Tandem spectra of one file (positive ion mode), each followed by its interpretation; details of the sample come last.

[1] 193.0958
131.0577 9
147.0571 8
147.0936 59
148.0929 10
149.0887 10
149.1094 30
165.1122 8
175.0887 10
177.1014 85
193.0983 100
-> No confident formula. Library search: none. Observed at 48 s.

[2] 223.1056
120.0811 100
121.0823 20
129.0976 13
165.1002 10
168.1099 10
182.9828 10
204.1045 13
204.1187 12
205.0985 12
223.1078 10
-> No confident formula. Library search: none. Observed at 67 s.

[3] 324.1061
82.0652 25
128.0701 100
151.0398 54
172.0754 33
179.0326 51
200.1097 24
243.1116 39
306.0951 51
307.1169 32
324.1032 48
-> Mass differences fit H2O to 306.0951. Low-mass fragments fit 82.0652 C5H8N+. No confident formula. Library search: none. Observed at 36 s.

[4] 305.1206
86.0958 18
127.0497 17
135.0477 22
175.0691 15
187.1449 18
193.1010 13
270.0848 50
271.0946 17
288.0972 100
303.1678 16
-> Low-mass fragments fit 127.0497 C5H7N2O2+, 86.0958 C5H12N+. Often a marker: 86.0958 (leucine or isoleucine immonium); isomers are possible. No confident formula. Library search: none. Observed at 70 s.

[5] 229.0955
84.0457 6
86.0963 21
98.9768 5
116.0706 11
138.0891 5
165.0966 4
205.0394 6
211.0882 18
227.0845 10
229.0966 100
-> Best ion formula, uncertain: C13H13N2O2+. A better scan would help confirm this. Observed at 95 s.

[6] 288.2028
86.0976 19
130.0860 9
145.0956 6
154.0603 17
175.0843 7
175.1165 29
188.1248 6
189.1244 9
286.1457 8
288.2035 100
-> No confident formula. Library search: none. Observed at 38 s.

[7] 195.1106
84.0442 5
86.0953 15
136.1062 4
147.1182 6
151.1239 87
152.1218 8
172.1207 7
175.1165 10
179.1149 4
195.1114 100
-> Low-mass fragments fit 86.0953 C5H12N+, 84.0442 C4H6NO+. Often a marker: 86.0953 (leucine or isoleucine immonium); isomers are possible. No confident formula. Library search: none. Observed at 107 s.

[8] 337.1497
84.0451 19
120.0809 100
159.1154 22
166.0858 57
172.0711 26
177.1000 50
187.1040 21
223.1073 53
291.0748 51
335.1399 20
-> Best ion formula, uncertain: C15H21N4O5+. (p = 0.59). Observed at 109 s.
Ranked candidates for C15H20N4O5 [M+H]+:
- NCC(=O)NCC(=O)NCC(=O)NC(Cc1ccccc1)C(=O)O (in silico) (0.05)
- Asn-Gly-Phe, NC(=O)CC(N)C(=O)NCC(=O)NC(Cc1ccccc1)C(=O)O (0.05)
- NCC(=O)NC(Cc1ccccc1)C(=O)NCC(=O)NCC(=O)O (0.04)
- Gly-Asn-Phe, NCC(=O)NC(CC(N)=O)C(=O)NC(Cc1ccccc1)C(=O)O (0.04)
- something else (0.82)
Fragment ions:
- 223.1073 = C11H15N2O3+
- 172.0711 = C6H10N3O3+
- 166.0858 = C9H12NO2+
- 159.1154 = C12H15+
- 120.0809 = C8H10N+
- 84.0451 = C4H6NO+

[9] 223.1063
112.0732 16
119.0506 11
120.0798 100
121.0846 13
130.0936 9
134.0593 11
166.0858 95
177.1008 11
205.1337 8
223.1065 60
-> Likely Glycyl-phenylalanine, NCC(=O)NC(Cc1ccccc1)C(=O)O or a close isomer (C11H14N2O3, [M+H]+). Class: Carboxylic acids and derivatives. (p = 0.86). Observed at 96 s.
Ranked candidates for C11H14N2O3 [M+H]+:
- Glycyl-phenylalanine, NCC(=O)NC(Cc1ccccc1)C(=O)O (0.86)
- something else (0.14)
Fragment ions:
- 223.1065 = C11H15N2O3+ precursor
- 177.1008 = C10H13N2O+
- 166.0858 = C9H12NO2+
- 134.0593 = C8H8NO+
- 120.0798 = C8H10N+

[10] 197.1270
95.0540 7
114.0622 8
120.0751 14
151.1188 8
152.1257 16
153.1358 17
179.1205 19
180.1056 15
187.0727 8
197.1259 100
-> Mass differences fit CO2 to 153.1358. No confident formula. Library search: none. Observed at 102 s.

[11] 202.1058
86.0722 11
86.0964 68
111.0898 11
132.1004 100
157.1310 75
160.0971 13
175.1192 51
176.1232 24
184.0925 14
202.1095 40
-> Low-mass fragments fit 160.0971 C7H14NO3+, 86.0964 C5H12N+. Often a marker: 86.0964 (leucine or isoleucine immonium); isomers are possible. No confident formula. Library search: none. Observed at 55 s.

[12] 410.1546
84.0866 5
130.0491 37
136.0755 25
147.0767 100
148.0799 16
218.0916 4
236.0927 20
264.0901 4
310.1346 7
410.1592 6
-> Best ion formula, uncertain: C18H24N3O8+. Class: Carboxylic acids and derivatives. (p = 0.59). Observed at 104 s.
Fragment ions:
- 410.1592 = C18H24N3O8+ precursor
- 236.0927 = C15H12N2O+•
- 218.0916 = C11H12N3O2+
- 147.0767 = C5H11N2O3+
- 136.0755 = C8H10NO+
- 130.0491 = C5H8NO3+

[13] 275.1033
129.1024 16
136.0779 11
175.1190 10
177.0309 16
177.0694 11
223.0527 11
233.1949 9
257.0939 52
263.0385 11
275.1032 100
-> No confident formula. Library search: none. Observed at 97 s.

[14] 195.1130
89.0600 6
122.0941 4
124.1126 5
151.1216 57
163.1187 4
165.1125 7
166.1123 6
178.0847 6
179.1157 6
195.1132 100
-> Best ion formula, uncertain: C10H15N2O2+. (p = 0.57). Observed at 106 s.
Fragment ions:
- 195.1132 = C10H15N2O2+ precursor
- 151.1216 = C9H15N2+
- 124.1126 = C8H14N+

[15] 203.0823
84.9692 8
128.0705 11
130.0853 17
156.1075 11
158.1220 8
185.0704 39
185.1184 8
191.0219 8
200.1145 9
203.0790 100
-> Mass differences fit H2O to 185.0704. No confident formula. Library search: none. Observed at 85 s.

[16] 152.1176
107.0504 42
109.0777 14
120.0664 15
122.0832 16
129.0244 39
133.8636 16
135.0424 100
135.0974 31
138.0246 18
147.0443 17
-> No confident formula. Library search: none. Observed at 85 s.

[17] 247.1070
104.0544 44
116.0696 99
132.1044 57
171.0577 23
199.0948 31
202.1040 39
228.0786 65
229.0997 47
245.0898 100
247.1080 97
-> Best ion formula, uncertain: C13H15N2O3+. A better scan would help confirm this. Observed at 68 s.

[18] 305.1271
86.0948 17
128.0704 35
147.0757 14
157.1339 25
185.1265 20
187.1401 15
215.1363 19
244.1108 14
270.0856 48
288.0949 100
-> Low-mass fragments fit 157.1339 C8H17N2O+, 147.0757 C5H11N2O3+, 128.0704 C6H10NO2+. No confident formula. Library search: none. Observed at 67 s.

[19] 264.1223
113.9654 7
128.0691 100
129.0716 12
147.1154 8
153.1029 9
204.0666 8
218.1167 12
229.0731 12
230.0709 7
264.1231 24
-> Likely formula C14H17NO4 ([M+H]+, ion C14H18NO4+). Observed at 92 s.

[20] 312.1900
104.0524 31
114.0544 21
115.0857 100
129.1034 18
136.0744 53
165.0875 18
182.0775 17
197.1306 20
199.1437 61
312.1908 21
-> [M+H]+ of C15H25N3O4; a weak lead is Val-pro-pro, CC(C)C(N)C(=O)N1CCCC1C(=O)N1CCCC1C(=O)O or something close to it. A better scan would help confirm this. (p = 0.58). Observed at 109 s.
Ranked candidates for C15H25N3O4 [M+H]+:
- Val-pro-pro, CC(C)C(N)C(=O)N1CCCC1C(=O)N1CCCC1C(=O)O (0.58)
- something else (0.42)
Fragment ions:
- 312.1908 = C15H26N3O4+ precursor
- 199.1437 = C10H19N2O2+
- 165.0875 = C5H13N2O4+
- 136.0744 = C8H10NO+
- 115.0857 = C5H11N2O+
- 114.0544 = C5H8NO2+

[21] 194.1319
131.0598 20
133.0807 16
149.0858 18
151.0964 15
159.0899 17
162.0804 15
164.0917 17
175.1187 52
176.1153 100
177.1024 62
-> No confident formula. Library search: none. Observed at 68 s.

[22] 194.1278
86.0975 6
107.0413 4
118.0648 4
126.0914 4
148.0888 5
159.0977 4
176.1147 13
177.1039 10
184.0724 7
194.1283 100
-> Low-mass fragments fit 126.0914 C7H12NO+, 118.0648 C8H8N+. No confident formula. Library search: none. Observed at 71 s.

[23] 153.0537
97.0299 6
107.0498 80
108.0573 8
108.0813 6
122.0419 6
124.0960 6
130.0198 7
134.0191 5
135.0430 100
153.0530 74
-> Mass differences fit H2O to 135.0430. No confident formula. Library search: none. Observed at 80 s.

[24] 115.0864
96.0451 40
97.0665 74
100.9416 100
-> Likely formula C5H10N2O ([M+H]+, ion C5H11N2O+). Observed at 97 s.

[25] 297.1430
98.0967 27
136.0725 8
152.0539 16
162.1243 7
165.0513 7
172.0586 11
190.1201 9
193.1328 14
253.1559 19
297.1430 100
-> Best ion formula, uncertain: C14H21N2O5+. The call may need more than this one scan. Observed at 36 s.

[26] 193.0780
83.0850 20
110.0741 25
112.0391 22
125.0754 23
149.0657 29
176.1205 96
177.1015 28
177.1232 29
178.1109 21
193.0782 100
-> No confident formula. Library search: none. Observed at 69 s.

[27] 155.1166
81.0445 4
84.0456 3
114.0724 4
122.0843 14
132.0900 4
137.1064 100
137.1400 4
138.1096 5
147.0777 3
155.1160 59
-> Mass differences fit H2O to 137.1064. Low-mass fragments fit 137.1064 C8H13N2+. No confident formula. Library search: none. Observed at 38 s.

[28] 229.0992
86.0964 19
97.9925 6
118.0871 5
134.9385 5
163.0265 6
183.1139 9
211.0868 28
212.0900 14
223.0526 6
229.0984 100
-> Low-mass fragments fit 86.0964 C5H12N+. Often a marker: 86.0964 (leucine or isoleucine immonium); isomers are possible. No confident formula. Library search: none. Observed at 95 s.

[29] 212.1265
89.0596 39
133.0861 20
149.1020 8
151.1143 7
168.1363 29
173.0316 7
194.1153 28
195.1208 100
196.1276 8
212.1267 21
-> Mass differences fit H2O to 194.1153, CO2 to 168.1363. Low-mass fragments fit 133.0861 C6H13O3+, 89.0596 C4H9O2+. Often a marker: 133.0861 (polyethylene glycol unit), 89.0596 (polyethylene glycol unit); isomers are possible. No confident formula. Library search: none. Observed at 49 s.

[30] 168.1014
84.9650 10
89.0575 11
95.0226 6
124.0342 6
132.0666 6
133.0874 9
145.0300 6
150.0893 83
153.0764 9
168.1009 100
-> Likely formula C9H13NO2 ([M+H]+, ion C9H14NO2+). Observed at 101 s.

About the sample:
Source: Homo sapiens
MS platform: maXis
Study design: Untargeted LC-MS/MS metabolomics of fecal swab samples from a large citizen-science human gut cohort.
Clinical group: unhealthy (not otherwise specified)
Extract: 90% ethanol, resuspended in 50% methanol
Material: feces
Data set: AmericanGut3K dataset
